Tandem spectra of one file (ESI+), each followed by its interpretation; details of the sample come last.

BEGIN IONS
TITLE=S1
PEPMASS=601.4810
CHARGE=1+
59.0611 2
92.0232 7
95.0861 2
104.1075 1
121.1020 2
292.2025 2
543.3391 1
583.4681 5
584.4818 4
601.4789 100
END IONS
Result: By mass alone: 121.1020 C9H13+, 104.1075 C5H14NO+, 95.0861 C7H11+. Often a marker: 104.1075 (choline); isomers are possible. It comes off at 8.9 min.

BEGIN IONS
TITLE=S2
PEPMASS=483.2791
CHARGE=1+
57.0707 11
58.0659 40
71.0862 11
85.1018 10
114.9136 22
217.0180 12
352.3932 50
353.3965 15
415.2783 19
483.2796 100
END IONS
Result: By mass alone: 85.1018 C6H13+, 71.0862 C5H11+. It comes off at 8.9 min.

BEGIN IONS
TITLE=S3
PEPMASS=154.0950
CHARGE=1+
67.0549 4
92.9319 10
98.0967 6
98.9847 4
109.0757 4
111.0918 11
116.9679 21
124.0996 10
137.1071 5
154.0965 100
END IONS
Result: No annotation. It comes off at 8.9 min.

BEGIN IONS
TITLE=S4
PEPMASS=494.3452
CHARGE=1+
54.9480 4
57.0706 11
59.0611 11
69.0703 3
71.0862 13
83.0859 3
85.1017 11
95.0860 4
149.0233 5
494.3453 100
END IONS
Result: By mass alone: 149.0233 C8H5O3+, 95.0860 C7H11+, 85.1017 C6H13+, 83.0859 C6H11+, 71.0862 C5H11+, 69.0703 C5H9+. Often a marker: 149.0233 (phthalate); isomers are possible. It comes off at 8.9 min.

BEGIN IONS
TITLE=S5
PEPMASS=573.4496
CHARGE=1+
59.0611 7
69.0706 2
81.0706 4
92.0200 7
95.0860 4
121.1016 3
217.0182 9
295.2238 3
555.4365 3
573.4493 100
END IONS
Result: By mass alone: 121.1016 C9H13+, 95.0860 C7H11+, 81.0706 C6H9+. It comes off at 8.9 min.

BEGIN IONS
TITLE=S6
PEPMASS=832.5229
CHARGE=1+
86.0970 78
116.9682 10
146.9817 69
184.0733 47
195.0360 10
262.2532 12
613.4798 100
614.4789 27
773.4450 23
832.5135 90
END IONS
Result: By mass alone: 86.0970 C5H12N+. It comes off at 8.9 min.

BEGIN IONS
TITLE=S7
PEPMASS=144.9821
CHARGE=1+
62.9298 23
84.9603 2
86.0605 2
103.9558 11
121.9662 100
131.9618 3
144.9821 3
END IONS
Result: Likely inorganic or metal-containing ion. It comes off at 9.0 min.

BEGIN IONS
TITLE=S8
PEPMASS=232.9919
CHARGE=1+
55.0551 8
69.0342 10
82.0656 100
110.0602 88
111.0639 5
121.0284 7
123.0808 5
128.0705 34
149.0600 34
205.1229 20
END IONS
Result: Unassigned. It comes off at 9.0 min.

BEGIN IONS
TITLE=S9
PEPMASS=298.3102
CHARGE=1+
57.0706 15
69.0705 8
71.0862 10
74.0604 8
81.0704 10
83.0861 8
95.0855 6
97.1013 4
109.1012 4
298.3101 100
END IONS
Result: Likely formula C19H39NO ([M+H]+, ion C19H40NO+). It comes off at 9.1 min.
Peak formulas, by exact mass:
298.3101 precursor
109.1012 C8H13+
97.1013 C7H13+
95.0855 C7H11+
83.0861 C6H11+
81.0704 C6H9+
74.0604 C3H8NO+
71.0862 C5H11+
69.0705 C5H9+
57.0706 C4H9+

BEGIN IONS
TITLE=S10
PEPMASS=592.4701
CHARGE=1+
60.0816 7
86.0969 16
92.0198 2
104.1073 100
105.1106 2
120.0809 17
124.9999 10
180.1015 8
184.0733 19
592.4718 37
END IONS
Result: Likely the lipid LPC O-24:1 (C32H66NO6P, [M+H]+). It comes off at 9.2 min.
Peak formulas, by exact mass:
592.4718 precursor
184.0733 C5H15NO4P+
180.1015 C10H14NO2+
124.9999 C2H6O4P+
120.0809 C8H10N+
104.1073 C5H14NO+
86.0969 C5H12N+
60.0816 C3H10N+

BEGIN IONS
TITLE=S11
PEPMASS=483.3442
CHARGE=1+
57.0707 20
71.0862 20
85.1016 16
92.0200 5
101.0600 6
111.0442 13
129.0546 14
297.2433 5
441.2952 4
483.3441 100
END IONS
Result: Likely formula C29H48O4 ([M+Na]+, ion C29H48NaO4+). This ion alone may not settle the call. It comes off at 9.3 min.
Peak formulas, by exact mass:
483.3441 precursor
297.2433 C18H33O3+
129.0546 C6H9O3+
111.0442 C6H7O2+
101.0600 C5H9O2+
85.1016 C6H13+
71.0862 C5H11+
57.0707 C4H9+

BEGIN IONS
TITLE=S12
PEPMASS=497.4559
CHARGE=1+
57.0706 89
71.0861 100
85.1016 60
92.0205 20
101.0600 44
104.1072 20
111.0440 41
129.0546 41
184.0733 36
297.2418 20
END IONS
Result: By mass alone: 129.0546 C6H9O3+, 111.0440 C6H7O2+, 104.1072 C5H14NO+, 101.0600 C5H9O2+, 85.1016 C6H13+, 71.0861 C5H11+. Often a marker: 104.1072 (choline); isomers are possible. It comes off at 9.3 min.

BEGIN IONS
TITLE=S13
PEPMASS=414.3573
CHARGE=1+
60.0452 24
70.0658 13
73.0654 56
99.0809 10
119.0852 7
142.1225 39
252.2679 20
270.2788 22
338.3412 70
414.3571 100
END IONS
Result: Composition C24H48NO4+; not identified further. It comes off at 9.4 min.
Peak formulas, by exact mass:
414.3571 precursor
270.2788 C17H36NO+
142.1225 C8H16NO+
119.0852 C9H11+
99.0809 C6H11O+
73.0654 C4H9O+
70.0658 C4H8N+
60.0452 C2H6NO+

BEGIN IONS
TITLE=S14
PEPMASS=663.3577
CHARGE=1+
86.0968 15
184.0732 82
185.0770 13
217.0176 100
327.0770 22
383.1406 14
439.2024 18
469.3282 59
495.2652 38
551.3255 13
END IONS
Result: By mass alone: 86.0968 C5H12N+. It comes off at 9.5 min.

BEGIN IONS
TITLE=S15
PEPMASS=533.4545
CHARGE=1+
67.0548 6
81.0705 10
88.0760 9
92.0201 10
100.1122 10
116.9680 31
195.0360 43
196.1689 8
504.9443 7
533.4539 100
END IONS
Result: Ion formula probably C32H62NaO4+. This ion alone may not settle the call. It comes off at 9.5 min.

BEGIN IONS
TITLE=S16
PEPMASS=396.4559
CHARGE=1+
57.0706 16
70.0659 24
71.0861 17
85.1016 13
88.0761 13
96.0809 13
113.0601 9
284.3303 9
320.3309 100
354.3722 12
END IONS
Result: By mass alone: 113.0601 C6H9O2+, 96.0809 C6H10N+, 88.0761 C4H10NO+, 85.1016 C6H13+, 71.0861 C5H11+. It comes off at 9.5 min.

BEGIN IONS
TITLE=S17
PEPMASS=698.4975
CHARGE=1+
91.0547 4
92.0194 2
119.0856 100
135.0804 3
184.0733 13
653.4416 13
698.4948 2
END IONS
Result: Ion formula probably C42H68NO7+. This scan alone may not settle the call. It comes off at 9.6 min.
Chance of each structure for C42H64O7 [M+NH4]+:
CCCCCCCCCCCCCCCCCC(=O)OCC(O)C1OC(c2ccc(C)c(C)c2)OC2COC(c3ccc(C)c(C)c3)OC21, p=21%
something else, p=79%
Peak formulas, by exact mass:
698.4948 precursor
653.4416 C40H61O7+
184.0733 C9H12O4+•
119.0856 C9H11+

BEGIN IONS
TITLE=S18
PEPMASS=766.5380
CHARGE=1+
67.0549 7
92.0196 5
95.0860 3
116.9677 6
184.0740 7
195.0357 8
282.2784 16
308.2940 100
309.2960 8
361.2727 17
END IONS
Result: Ion formula probably C43H77NO8P+. This scan alone may not settle the call. It comes off at 9.7 min.

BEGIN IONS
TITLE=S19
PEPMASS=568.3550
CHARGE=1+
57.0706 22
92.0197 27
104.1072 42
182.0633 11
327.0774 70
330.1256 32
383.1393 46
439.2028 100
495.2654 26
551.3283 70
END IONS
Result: Ion formula probably C34H51NO4P+. It comes off at 9.7 min.

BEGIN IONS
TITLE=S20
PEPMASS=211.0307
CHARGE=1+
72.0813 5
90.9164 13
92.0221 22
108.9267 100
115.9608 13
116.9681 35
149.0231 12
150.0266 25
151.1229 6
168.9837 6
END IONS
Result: Likely inorganic or metal-containing ion. It comes off at 9.8 min.

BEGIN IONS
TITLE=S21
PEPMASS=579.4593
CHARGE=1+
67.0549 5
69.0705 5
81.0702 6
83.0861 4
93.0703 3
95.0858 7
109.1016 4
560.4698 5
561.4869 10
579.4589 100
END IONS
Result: By mass alone: 109.1016 C8H13+, 95.0858 C7H11+, 93.0703 C7H9+, 83.0861 C6H11+, 81.0702 C6H9+, 69.0705 C5H9+, 67.0549 C5H7+. It comes off at 10.0 min.

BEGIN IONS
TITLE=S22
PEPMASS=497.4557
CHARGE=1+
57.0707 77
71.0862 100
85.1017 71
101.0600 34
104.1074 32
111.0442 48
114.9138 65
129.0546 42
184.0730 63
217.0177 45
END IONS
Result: By mass alone: 129.0546 C6H9O3+, 111.0442 C6H7O2+, 104.1074 C5H14NO+, 101.0600 C5H9O2+, 85.1017 C6H13+, 71.0862 C5H11+. Often a marker: 104.1074 (choline); isomers are possible. It comes off at 10.0 min.

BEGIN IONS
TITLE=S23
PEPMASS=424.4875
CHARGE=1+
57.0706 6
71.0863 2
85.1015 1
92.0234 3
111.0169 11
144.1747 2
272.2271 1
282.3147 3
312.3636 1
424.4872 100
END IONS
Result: Ion formula probably C29H62N+. It comes off at 10.1 min.

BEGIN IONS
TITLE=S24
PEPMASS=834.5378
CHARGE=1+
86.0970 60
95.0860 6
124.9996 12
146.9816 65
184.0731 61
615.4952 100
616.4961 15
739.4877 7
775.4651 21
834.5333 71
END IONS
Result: Precursor loses C3H9N to 775.4651. By mass alone: 95.0860 C7H11+, 86.0970 C5H12N+. It comes off at 10.1 min.

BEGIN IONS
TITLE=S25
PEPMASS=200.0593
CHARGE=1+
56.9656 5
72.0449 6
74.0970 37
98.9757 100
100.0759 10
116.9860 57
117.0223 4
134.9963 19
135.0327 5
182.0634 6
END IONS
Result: Reads as calcium adduct ion (CaC7H14NO3+). It comes off at 10.1 min.

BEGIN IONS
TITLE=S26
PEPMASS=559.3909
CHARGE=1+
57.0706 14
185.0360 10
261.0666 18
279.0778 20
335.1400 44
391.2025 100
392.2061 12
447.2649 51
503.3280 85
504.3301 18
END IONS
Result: By mass alone: 57.0706 C4H9+. It comes off at 10.3 min.

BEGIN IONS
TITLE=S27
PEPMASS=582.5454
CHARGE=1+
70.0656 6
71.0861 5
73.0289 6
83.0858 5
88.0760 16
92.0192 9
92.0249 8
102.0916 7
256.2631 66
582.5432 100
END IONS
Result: By mass alone: 102.0916 C5H12NO+, 92.0249 C4H2N3+, 88.0760 C4H10NO+, 83.0858 C6H11+, 73.0289 C3H5O2+, 71.0861 C5H11+, 70.0656 C4H8N+. It comes off at 10.3 min.

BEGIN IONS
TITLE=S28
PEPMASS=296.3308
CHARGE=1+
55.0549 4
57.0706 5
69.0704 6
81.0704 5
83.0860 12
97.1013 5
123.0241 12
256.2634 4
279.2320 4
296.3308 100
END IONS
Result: Ion formula probably C20H42N+. It comes off at 10.4 min.
Peak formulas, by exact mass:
296.3308 precursor
97.1013 C7H13+
83.0860 C6H11+
81.0704 C6H9+
69.0704 C5H9+
57.0706 C4H9+
55.0549 C4H7+

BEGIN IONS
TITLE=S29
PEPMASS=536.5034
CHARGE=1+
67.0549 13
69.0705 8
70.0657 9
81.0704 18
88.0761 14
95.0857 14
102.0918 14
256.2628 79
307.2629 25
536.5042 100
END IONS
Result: Ion formula probably C34H66NO3+. It comes off at 10.4 min.
Peak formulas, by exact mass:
536.5042 precursor
307.2629 C20H35O2+
102.0918 C5H12NO+
95.0857 C7H11+
88.0761 C4H10NO+
81.0704 C6H9+
70.0657 C4H8N+
69.0705 C5H9+
67.0549 C5H7+

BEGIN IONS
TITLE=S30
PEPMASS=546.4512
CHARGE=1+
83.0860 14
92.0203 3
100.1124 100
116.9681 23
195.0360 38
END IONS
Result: By mass alone: 100.1124 C6H14N+, 83.0860 C6H11+. It comes off at 10.5 min.

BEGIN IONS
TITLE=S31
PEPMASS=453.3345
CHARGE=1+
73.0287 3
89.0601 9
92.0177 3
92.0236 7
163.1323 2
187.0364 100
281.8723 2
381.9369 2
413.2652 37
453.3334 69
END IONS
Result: Ion formula probably C28H46NaO3+. This ion alone may not settle the call. It comes off at 10.6 min.
Peak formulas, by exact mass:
453.3334 precursor
187.0364 C9H8NaO3+

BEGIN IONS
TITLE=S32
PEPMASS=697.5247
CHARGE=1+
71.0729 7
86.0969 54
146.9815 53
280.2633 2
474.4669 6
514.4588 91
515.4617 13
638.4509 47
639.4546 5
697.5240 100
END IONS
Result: Composition C37H75N2NaO6P+; not identified further. It comes off at 10.7 min.

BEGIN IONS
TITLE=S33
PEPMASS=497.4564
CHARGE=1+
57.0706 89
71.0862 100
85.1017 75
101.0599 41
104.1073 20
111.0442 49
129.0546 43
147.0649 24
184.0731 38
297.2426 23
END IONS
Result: By mass alone: 129.0546 C6H9O3+, 111.0442 C6H7O2+, 104.1073 C5H14NO+, 101.0599 C5H9O2+, 85.1017 C6H13+, 71.0862 C5H11+. Often a marker: 104.1073 (choline); isomers are possible. It comes off at 10.8 min.

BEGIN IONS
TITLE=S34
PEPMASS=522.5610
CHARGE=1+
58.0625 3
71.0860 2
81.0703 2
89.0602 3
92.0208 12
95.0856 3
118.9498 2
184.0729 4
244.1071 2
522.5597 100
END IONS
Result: By mass alone: 95.0856 C7H11+, 89.0602 C4H9O2+, 81.0703 C6H9+, 71.0860 C5H11+. Often a marker: 89.0602 (polyethylene glycol unit); isomers are possible. It comes off at 10.8 min.

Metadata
Source: Homo sapiens
Mass spectrometer: Q-Exactive MS
Study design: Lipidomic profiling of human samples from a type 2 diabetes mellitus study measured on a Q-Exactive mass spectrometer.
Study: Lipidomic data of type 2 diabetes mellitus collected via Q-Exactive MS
